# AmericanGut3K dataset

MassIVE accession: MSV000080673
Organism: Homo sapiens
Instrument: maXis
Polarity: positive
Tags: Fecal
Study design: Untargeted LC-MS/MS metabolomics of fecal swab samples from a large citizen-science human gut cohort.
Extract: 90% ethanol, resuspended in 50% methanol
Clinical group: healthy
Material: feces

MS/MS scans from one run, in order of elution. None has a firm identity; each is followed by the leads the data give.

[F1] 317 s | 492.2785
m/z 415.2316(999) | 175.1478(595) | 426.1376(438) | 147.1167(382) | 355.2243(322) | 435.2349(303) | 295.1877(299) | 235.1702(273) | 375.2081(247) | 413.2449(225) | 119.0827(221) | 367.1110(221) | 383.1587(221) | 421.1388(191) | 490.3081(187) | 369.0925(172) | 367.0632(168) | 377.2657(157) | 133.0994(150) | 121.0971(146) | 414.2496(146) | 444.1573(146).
Tentative composition C27H42NO5S+. Much of the strong signal is not assigned to this ion.

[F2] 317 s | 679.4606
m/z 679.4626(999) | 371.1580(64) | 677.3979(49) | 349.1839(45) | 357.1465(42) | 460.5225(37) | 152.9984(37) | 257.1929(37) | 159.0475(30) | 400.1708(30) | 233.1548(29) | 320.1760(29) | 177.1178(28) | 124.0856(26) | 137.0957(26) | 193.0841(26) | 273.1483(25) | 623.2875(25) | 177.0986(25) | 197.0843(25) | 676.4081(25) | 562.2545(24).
Tentative composition C33H68NaO12+. Another ion of the same compound would help confirm this.

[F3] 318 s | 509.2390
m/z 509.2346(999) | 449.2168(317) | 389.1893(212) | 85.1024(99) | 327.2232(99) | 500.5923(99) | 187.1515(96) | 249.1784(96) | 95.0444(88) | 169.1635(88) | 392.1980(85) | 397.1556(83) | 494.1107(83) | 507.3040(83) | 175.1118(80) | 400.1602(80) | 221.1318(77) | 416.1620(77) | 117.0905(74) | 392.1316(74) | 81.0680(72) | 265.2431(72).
Tentative composition C24H38NaO10+. A better scan would help confirm this.

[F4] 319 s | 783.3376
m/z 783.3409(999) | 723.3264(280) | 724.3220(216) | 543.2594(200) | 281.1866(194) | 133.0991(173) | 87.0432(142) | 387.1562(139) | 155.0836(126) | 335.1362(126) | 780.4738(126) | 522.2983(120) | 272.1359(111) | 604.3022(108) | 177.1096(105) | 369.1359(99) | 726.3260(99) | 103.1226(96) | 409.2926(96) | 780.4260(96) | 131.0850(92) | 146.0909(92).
Tentative composition C36H56NaO17+. A better scan would help confirm this.
Annotated peaks: 87.0432: C4H7O2+; 131.0850: C10H11+; 272.1359: C15H21NaO3+•; 281.1866: C18H26NaO+; 369.1359: C12H26NaO11+; 543.2594: C21H44NaO14+; 724.3220: C34H53NaO15+•; 783.3409: C36H56NaO17+ precursor

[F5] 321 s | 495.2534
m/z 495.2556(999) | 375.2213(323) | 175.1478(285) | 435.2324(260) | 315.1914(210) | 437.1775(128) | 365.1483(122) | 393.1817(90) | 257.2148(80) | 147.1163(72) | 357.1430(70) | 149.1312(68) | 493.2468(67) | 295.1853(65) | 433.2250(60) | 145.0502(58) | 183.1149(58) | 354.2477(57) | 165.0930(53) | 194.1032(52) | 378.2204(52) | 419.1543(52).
Tentative composition C24H40NaO9+. A better scan would help confirm this.

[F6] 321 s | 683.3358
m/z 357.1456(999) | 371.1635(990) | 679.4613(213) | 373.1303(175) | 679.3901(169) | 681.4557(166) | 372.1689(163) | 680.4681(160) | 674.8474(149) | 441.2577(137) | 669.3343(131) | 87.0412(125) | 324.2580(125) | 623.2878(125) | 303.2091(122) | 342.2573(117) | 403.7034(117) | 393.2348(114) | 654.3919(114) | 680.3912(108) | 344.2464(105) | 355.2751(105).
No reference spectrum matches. No formula scored well.

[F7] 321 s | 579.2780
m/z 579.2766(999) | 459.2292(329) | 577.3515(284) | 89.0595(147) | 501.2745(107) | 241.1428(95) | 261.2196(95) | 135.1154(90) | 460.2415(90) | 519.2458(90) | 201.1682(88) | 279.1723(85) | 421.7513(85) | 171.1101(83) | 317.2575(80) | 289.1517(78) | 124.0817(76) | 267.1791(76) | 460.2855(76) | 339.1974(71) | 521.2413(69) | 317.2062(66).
Tentative composition C28H44NaO11+. A better scan would help confirm this.

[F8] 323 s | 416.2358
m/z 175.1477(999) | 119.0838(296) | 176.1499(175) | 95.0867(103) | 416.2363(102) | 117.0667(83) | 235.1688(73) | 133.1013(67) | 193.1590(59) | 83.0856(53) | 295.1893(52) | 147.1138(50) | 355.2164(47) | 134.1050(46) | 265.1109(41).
Tentatively Cc1cc(C(C)(C)C)cc(C)c1CN1CCN(c2ccc(S(N)(=O)=O)cc2)CC1 (C23H33N3O2S, [M+H]+).
Possible structures for C23H33N3O2S [M+H]+ (probability): 0.50 Cc1cc(C(C)(C)C)cc(C)c1CN1CCN(c2ccc(S(N)(=O)=O)cc2)CC1; 0.50 none of these
Annotated peaks: 83.0856: C6H11+; 133.1013: C10H13+; 175.1477: C13H19+; 193.1590: C13H21O+; 235.1688: C15H23O2+; 416.2363: C23H34N3O2S+ precursor

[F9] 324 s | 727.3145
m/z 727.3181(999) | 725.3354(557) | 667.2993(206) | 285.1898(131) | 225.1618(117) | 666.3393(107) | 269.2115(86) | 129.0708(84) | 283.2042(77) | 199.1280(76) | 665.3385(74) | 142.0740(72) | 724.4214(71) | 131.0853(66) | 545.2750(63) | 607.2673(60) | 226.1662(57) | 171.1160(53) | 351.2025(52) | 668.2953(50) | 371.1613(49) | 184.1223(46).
Tentative composition C33H52NaO16+. Another ion of the same compound would help confirm this.

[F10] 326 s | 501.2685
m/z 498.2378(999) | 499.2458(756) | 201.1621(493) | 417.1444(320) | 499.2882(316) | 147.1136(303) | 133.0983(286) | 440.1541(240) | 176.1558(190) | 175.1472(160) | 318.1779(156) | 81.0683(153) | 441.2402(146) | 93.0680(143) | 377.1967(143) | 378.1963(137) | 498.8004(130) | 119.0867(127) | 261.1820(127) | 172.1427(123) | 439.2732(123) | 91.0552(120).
Tentative composition C25H41O10+. A better scan would help confirm this. Much of the strong signal is not assigned to this ion.

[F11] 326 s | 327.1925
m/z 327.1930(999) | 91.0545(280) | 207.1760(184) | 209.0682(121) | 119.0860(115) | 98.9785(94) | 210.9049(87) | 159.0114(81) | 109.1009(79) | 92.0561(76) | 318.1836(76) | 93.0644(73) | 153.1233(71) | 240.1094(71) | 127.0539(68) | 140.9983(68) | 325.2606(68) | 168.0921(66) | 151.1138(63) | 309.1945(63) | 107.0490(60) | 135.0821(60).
Tentative composition C19H28NaO3+.

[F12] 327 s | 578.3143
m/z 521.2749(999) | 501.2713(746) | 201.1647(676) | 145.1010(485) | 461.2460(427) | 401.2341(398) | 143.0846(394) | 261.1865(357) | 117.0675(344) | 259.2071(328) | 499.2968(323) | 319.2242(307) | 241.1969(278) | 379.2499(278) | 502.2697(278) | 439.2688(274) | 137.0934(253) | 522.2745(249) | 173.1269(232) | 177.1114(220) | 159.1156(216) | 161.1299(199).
Tentative composition C27H48NO12+. A better scan would help confirm this.

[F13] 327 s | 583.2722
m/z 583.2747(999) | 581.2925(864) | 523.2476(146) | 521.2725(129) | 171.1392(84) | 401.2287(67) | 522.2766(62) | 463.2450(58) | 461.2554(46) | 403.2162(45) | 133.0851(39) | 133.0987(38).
Tentative composition C27H44NaO12+. A better scan would help confirm this.

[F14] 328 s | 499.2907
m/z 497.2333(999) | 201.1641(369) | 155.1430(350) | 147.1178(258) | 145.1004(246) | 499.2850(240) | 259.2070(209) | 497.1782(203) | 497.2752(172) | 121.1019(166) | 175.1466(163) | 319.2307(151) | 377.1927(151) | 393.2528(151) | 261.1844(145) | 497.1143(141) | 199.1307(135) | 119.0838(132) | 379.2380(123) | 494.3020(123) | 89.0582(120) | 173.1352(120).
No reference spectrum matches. No formula scored well. Fragments with one fitting formula: 155.1430 C10H19O+, 145.1004 C11H13+, 121.1019 C9H13+.

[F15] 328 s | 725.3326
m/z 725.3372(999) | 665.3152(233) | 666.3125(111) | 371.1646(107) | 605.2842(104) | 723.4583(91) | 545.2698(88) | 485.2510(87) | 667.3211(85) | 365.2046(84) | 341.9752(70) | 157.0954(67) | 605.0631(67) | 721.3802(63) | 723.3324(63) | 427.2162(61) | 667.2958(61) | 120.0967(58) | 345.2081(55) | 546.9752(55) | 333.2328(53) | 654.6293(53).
Tentative composition C34H54NaO15+. A better scan would help confirm this.

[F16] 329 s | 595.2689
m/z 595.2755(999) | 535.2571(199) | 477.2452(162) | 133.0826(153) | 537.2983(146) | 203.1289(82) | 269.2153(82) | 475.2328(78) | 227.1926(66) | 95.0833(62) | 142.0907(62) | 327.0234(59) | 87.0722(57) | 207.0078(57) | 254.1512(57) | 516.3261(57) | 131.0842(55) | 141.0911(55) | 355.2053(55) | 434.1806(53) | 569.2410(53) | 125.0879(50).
Tentative composition C28H44NaO12+. A better scan would help confirm this.

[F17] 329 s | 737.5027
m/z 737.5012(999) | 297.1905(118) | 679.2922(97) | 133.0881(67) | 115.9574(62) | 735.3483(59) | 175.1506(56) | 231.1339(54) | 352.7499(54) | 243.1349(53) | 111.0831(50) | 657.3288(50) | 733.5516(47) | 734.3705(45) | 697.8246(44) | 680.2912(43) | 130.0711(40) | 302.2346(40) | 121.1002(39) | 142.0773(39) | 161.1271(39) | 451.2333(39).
The ion is C36H74NaO13+. Another ion of the same compound would help confirm this.

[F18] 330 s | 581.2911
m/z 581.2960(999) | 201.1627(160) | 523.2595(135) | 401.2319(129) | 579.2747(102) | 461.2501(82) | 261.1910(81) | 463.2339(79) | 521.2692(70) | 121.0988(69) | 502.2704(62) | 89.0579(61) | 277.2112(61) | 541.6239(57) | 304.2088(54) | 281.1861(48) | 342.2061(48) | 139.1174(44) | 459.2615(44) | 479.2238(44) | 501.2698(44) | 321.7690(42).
Tentative composition C30H45O11+. A better scan would help confirm this.

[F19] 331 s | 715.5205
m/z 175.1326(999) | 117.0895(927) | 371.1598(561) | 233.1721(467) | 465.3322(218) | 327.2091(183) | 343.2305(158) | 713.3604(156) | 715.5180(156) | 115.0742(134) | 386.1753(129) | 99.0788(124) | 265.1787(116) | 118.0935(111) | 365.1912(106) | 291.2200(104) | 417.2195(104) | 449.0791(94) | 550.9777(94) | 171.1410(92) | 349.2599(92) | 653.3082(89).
The ion is C36H75O13+. A better scan would help confirm this.

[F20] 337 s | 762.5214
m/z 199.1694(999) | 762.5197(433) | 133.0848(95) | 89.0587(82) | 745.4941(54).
[M+NH4]+ of C36H72O15, probably CCCCCCCCCC(=O)OCCOCCOCCOCCOCCOCCOCCOCCOCCOCCOCCOCCOCCO. Class: Fatty Acyls.
Possible structures for C36H72O15 [M+NH4]+ (probability): 0.71 CCCCCCCCCC(=O)OCCOCCOCCOCCOCCOCCOCCOCCOCCOCCOCCOCCOCCO; 0.29 none of these
Annotated peaks: 89.0587: C4H9O2+ from *CCOCCO; 133.0848: C6H13O3+ from *CCOCCOCCO; 199.1694: C12H23O2+ from *CCOC(=O)CCCCCCCCC; 745.4941: C36H73O15+; 762.5197: C36H76NO15+ precursor

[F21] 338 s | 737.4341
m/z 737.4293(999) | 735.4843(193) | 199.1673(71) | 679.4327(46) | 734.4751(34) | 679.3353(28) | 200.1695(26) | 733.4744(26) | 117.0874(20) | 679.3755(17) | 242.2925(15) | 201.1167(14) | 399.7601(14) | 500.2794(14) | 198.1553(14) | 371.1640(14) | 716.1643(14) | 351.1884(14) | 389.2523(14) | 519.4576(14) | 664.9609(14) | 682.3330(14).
Tentative composition C34H66NaO15+. Another ion of the same compound would help confirm this.

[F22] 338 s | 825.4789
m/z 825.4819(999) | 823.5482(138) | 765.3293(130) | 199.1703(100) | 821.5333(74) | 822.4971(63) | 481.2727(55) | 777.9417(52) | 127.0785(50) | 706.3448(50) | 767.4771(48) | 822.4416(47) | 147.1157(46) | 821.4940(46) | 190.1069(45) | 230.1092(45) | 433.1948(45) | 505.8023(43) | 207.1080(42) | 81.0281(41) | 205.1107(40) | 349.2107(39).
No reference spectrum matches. No formula scored well. Fragments with one fitting formula: 147.1157 C11H15+.
